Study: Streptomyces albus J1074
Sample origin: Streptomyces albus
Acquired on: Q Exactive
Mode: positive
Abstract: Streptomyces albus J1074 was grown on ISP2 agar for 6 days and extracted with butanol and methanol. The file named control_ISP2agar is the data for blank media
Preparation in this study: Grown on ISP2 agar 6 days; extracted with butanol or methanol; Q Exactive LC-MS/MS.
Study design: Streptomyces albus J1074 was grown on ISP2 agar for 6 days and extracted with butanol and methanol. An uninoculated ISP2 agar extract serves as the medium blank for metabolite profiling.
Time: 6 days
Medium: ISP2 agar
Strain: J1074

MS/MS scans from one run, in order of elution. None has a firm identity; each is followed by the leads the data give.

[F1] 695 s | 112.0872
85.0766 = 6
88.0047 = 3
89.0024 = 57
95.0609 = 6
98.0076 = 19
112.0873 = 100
Likely formula C5H9N3 ([M+H]+, ion C5H10N3+).

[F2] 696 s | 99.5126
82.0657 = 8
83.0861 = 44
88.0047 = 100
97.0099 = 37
No formula scored well. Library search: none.

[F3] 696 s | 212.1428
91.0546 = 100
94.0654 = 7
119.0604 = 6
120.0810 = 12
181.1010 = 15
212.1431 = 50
[M+H]+ of C15H17N; a weak lead is dibemethine, CN(Cc1ccccc1)Cc1ccccc1 or something close to it. Class: Benzene and substituted derivatives. Estimated probability 0.51.
Ranked candidates for C15H17N [M+H]+: 0.45 dibemethine, CN(Cc1ccccc1)Cc1ccccc1 | 0.55 not listed
Peak formulas, by exact mass: 91.0546 C7H7+ (loss of C8H11N) | 94.0654 C6H8N+ (loss of C9H10) | 120.0810 C8H10N+ (loss of C7H8) | 181.1010 C14H13+ (loss of CH5N) | 212.1431 precursor

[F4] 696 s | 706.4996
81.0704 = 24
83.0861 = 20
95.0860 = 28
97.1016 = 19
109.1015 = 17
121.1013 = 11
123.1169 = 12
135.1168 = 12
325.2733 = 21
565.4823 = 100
Neutral losses: C2H8NO4P to 565.4823. Small ions: 135.1168 C10H15+, 123.1169 C9H15+, 121.1013 C9H13+, 109.1015 C8H13+, 97.1016 C7H13+, 95.0860 C7H11+, 83.0861 C6H11+, 81.0704 C6H9+. No formula scored well. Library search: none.

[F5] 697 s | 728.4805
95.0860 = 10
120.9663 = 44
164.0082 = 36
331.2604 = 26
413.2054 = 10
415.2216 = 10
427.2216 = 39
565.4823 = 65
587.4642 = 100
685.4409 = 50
Neutral losses: C2H8NO4P to 587.4642. Small ions: 95.0860 C7H11+. No formula scored well. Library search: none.

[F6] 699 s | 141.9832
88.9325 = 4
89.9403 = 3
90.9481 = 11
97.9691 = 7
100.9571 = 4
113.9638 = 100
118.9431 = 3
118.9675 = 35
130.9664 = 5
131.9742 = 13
Likely inorganic or metal-containing ion. Estimated probability 0.80.

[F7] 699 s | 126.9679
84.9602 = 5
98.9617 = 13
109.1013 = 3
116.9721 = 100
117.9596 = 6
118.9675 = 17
Likely inorganic or metal-containing ion. Estimated probability 0.80.

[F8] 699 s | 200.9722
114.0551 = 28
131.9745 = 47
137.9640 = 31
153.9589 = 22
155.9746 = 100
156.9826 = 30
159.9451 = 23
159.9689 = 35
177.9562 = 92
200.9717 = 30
Likely inorganic or metal-containing ion. Estimated probability 0.80.

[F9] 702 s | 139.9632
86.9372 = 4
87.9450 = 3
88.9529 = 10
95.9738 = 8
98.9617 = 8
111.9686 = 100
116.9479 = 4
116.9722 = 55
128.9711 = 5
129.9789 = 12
Likely inorganic or metal-containing ion. Estimated probability 0.80.

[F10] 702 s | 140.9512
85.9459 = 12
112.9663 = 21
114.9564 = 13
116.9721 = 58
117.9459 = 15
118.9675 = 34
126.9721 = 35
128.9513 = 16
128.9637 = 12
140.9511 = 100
Likely inorganic or metal-containing ion. Estimated probability 0.80.

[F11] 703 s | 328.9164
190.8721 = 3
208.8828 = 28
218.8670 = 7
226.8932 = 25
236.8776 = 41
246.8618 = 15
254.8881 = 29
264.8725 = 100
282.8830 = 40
Likely inorganic or metal-containing ion. Estimated probability 0.80.

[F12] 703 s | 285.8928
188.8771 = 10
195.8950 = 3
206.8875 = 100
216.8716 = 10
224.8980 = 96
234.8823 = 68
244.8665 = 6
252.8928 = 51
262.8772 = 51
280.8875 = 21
Likely inorganic or metal-containing ion. Estimated probability 0.80.

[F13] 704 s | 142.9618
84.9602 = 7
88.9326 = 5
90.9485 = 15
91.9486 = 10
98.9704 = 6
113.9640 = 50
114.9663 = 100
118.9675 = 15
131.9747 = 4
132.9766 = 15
Likely inorganic or metal-containing ion. Estimated probability 0.80.

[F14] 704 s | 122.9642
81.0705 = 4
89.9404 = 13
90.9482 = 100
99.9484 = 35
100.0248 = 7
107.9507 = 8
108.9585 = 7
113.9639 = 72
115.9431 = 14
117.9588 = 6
Likely inorganic or metal-containing ion. Estimated probability 0.80.

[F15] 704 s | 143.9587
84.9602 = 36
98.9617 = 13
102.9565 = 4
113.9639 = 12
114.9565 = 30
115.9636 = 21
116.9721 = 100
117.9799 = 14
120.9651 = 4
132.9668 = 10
Likely inorganic or metal-containing ion. Estimated probability 0.80.

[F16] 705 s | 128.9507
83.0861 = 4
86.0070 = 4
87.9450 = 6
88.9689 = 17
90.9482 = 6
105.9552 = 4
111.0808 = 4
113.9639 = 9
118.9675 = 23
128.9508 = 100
Likely inorganic or metal-containing ion. Estimated probability 0.80.

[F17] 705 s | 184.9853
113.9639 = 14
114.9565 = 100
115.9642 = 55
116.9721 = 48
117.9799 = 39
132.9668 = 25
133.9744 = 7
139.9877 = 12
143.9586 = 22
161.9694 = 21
Likely inorganic or metal-containing ion. Estimated probability 0.80.

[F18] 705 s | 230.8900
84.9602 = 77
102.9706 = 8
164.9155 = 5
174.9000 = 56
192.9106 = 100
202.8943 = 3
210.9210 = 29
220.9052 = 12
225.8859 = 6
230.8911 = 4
Likely inorganic or metal-containing ion. Estimated probability 0.80.

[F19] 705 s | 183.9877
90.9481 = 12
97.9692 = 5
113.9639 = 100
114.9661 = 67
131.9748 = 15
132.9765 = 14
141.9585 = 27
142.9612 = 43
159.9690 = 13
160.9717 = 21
Likely inorganic or metal-containing ion. Estimated probability 0.80.

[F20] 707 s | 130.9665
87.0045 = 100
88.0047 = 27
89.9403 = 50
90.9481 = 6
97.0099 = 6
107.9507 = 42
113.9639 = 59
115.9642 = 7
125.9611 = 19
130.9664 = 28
Likely inorganic or metal-containing ion. Estimated probability 0.80.

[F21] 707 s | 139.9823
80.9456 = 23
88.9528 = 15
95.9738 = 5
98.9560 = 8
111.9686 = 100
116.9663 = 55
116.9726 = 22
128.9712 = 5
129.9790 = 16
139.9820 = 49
Likely inorganic or metal-containing ion. Estimated probability 0.80.

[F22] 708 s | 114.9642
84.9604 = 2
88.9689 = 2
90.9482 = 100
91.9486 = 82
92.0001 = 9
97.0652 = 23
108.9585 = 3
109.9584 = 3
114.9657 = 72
Likely inorganic or metal-containing ion. Estimated probability 0.80.

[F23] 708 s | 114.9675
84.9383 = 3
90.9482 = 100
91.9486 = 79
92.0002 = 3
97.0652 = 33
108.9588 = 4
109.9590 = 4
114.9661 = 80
Likely inorganic or metal-containing ion. Estimated probability 0.80.

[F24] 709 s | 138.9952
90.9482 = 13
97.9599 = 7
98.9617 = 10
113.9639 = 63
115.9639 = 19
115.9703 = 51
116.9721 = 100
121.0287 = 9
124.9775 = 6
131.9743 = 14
Likely inorganic or metal-containing ion. Estimated probability 0.80.

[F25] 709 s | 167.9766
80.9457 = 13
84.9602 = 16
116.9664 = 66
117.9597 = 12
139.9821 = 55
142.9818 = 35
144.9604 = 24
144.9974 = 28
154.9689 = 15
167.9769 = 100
Likely inorganic or metal-containing ion. Estimated probability 0.80.

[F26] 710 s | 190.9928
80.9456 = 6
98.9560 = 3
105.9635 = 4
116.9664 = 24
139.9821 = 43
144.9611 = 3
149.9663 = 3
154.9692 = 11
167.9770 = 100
Likely inorganic or metal-containing ion. Estimated probability 0.80.

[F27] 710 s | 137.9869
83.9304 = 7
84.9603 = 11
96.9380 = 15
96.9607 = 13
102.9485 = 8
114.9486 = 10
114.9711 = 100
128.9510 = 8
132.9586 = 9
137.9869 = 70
Likely inorganic or metal-containing ion. Estimated probability 0.80.

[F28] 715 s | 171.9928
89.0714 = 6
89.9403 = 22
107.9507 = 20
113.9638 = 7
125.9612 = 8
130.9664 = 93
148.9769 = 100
Likely inorganic or metal-containing ion. Estimated probability 0.80.

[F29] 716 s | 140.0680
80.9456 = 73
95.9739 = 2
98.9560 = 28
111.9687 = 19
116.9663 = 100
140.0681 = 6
Likely inorganic or metal-containing ion. Estimated probability 0.80.

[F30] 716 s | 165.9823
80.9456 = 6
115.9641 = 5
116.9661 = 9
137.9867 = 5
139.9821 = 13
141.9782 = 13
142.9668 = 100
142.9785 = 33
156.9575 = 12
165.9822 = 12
Likely inorganic or metal-containing ion. Estimated probability 0.80.

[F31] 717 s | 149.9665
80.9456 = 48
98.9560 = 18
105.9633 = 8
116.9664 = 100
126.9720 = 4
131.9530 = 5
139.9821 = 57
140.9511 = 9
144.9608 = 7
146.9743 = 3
Likely inorganic or metal-containing ion. Estimated probability 0.80.

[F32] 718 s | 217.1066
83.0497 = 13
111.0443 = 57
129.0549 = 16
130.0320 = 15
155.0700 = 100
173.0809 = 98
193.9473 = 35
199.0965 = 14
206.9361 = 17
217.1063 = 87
Ion formula probably C9H14N4NaO+. The call may need more than this one scan.

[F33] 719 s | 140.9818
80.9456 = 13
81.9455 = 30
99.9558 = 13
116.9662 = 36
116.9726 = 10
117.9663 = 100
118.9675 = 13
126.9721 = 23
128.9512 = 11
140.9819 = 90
Likely inorganic or metal-containing ion. Estimated probability 0.80.

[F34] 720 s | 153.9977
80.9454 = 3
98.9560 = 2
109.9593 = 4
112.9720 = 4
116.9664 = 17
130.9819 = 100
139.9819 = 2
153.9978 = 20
Likely inorganic or metal-containing ion. Estimated probability 0.80.

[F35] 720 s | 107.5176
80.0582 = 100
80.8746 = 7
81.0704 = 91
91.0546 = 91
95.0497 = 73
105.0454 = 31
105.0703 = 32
No formula scored well. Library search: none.
